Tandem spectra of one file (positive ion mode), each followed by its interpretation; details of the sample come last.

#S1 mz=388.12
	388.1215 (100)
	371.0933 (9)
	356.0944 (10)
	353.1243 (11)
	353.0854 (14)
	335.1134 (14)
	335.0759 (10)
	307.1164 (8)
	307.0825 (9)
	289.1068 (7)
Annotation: No formula scored well. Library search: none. Elutes at 2.2 min.

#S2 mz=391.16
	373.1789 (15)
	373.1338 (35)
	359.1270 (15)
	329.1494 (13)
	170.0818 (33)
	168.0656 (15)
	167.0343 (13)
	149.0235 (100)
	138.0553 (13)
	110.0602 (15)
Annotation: Fragments with one fitting formula: 170.0818 C8H12NO3+, 168.0656 C8H10NO3+, 138.0553 C7H8NO2+, 110.0602 C6H8NO+. No formula scored well. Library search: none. Elutes at 3.2 min.

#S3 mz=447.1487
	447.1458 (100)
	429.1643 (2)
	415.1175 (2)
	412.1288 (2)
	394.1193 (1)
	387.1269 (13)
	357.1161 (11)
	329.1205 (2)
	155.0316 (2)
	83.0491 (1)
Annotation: Fragments with one fitting formula: 83.0491 C5H7O+. No formula scored well. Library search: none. Elutes at 3.6 min.

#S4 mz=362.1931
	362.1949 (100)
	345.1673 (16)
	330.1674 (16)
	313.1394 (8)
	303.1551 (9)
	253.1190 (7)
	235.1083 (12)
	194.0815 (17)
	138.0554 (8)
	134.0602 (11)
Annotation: Fragments with one fitting formula: 138.0554 C7H8NO2+. No formula scored well. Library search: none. Elutes at 0.6 min.

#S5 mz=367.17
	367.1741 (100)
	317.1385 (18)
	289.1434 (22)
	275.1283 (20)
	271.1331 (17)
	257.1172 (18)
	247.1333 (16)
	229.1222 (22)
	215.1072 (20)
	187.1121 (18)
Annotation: Reads as calcium adduct ion (CaC14H33NO5S+). Elutes at 7.9 min.

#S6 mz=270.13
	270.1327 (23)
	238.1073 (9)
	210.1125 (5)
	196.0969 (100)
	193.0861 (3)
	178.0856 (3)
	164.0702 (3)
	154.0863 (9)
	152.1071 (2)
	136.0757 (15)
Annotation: No formula scored well. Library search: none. Elutes at 5.2 min.

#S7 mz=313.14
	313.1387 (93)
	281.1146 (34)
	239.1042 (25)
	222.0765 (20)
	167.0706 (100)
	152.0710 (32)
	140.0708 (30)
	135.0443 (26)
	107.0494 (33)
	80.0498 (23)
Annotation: Fragments with one fitting formula: 167.0706 C9H11O3+, 152.0710 C8H10NO2+, 140.0708 C7H10NO2+, 107.0494 C7H7O+, 80.0498 C5H6N+. No formula scored well. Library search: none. Elutes at 4.2 min.

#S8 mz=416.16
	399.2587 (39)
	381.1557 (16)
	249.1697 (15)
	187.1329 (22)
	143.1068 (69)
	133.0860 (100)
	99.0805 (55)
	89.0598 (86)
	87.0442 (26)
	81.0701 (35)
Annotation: Fragments with one fitting formula: 143.1068 C8H15O2+, 133.0860 C6H13O3+, 99.0805 C6H11O+, 89.0598 C4H9O2+, 87.0442 C4H7O2+, 81.0701 C6H9+. Possible markers: 133.0860 (polyethylene glycol unit), 89.0598 (polyethylene glycol unit). No formula scored well. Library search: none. Elutes at 4.7 min.

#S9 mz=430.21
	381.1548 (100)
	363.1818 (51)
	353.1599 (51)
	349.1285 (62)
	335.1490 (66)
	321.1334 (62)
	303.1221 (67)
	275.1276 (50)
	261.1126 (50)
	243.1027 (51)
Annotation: No formula scored well. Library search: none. Elutes at 8.0 min.

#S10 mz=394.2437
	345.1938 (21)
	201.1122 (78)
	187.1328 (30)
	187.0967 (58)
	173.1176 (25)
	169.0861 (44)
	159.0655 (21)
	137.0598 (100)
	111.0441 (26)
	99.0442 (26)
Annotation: Fragments with one fitting formula: 173.1176 C9H17O3+, 159.0655 C7H11O4+, 137.0598 C8H9O2+, 111.0441 C6H7O2+, 99.0442 C5H7O2+. No formula scored well. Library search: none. Elutes at 7.4 min.

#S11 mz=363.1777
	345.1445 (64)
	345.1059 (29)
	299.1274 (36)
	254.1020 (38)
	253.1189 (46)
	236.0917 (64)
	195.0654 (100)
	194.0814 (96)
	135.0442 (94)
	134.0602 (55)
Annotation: No formula scored well. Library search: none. Elutes at 3.0 min.

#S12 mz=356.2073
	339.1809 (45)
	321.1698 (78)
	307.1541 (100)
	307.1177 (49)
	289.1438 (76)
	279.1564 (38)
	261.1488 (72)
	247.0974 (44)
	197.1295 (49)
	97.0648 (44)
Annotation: Fragments with one fitting formula: 97.0648 C6H9O+. No formula scored well. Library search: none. Elutes at 8.3 min.

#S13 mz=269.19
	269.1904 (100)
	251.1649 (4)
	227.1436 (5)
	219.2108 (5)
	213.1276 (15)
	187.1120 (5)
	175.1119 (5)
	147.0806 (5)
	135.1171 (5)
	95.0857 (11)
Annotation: Fragments with one fitting formula: 135.1171 C10H15+, 95.0857 C7H11+. No formula scored well. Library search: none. Elutes at 10.9 min.

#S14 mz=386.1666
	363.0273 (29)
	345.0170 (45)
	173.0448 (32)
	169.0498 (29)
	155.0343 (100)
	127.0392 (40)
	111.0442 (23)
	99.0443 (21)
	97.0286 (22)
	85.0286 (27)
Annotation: Fragments with one fitting formula: 173.0448 C7H9O5+, 169.0498 C8H9O4+, 155.0343 C7H7O4+, 127.0392 C6H7O3+, 111.0442 C6H7O2+, 99.0443 C5H7O2+, 97.0286 C5H5O2+, 85.0286 C4H5O2+. No formula scored well. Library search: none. Elutes at 0.7 min.

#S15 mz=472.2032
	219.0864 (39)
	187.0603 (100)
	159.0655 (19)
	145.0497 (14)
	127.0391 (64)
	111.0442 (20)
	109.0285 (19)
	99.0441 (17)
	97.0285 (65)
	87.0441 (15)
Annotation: Fragments with one fitting formula: 159.0655 C7H11O4+, 145.0497 C6H9O4+, 127.0391 C6H7O3+, 111.0442 C6H7O2+, 109.0285 C6H5O2+, 99.0441 C5H7O2+, 97.0285 C5H5O2+, 87.0441 C4H7O2+. No formula scored well. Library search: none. Elutes at 2.3 min.

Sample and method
Source given for the study: environmental samples
Acquired on: Q Exactive
Study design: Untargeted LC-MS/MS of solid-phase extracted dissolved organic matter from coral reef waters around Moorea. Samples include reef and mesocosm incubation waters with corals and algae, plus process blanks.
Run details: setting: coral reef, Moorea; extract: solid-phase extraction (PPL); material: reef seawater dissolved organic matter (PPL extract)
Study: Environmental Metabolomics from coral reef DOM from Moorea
